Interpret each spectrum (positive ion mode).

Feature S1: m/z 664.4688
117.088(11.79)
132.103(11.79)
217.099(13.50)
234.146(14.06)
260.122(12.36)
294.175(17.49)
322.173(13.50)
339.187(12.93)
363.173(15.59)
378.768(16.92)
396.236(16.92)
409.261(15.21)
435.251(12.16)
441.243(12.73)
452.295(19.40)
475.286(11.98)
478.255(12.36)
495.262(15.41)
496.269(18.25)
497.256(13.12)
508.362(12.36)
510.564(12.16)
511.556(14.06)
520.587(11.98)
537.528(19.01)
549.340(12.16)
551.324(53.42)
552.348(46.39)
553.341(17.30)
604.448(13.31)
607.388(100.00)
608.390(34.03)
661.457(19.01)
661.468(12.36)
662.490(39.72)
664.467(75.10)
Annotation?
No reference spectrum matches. No formula scored well. Losses from the precursor: C2H4O2 to 604.448. tR 637 s.

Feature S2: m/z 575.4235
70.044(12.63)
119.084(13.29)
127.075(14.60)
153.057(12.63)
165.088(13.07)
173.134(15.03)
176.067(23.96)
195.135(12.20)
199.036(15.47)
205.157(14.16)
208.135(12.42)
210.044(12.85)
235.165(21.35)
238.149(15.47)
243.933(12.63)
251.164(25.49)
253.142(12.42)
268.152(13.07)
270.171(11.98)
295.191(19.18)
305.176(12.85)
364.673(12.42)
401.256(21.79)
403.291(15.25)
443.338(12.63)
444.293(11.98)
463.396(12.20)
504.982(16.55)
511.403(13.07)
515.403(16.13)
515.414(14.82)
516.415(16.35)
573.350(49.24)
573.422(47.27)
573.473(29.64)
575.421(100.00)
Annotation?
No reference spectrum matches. No formula scored well. Losses from the precursor: C2H4O2 to 515.403, CH2O2 + H2O to 511.403. tR 681 s.

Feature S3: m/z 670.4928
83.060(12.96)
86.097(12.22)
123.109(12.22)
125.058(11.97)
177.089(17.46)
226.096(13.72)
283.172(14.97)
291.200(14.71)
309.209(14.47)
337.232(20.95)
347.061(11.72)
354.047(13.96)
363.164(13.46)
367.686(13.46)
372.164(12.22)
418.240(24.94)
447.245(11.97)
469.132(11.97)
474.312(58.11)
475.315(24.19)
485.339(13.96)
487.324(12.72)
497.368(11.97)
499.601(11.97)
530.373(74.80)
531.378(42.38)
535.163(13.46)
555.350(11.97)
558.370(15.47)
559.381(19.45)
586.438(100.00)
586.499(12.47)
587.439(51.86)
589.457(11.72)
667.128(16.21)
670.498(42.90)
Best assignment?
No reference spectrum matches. No formula scored well. Small ions: 86.097 C5H12N+. tR 708 s.

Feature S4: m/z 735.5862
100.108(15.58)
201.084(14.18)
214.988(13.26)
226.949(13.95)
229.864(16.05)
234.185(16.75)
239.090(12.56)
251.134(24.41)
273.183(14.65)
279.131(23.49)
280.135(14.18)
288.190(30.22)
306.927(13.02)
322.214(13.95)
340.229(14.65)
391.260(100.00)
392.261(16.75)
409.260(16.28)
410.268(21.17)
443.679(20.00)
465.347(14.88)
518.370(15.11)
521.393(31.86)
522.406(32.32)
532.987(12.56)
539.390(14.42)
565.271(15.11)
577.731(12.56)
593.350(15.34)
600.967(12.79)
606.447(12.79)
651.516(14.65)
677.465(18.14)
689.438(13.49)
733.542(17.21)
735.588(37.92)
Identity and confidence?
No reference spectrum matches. Candidate ion formulas, none certain: C43H79N2O7+ 0.13. tR 717 s.

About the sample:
Species: Pseudomonas aeruginosa
Acquired on: maXis
Preparation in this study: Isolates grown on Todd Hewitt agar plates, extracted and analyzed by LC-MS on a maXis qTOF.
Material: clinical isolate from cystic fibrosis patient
Medium: Todd Hewitt agar
Title: CF Strains Todd Hewitt Agar
Repository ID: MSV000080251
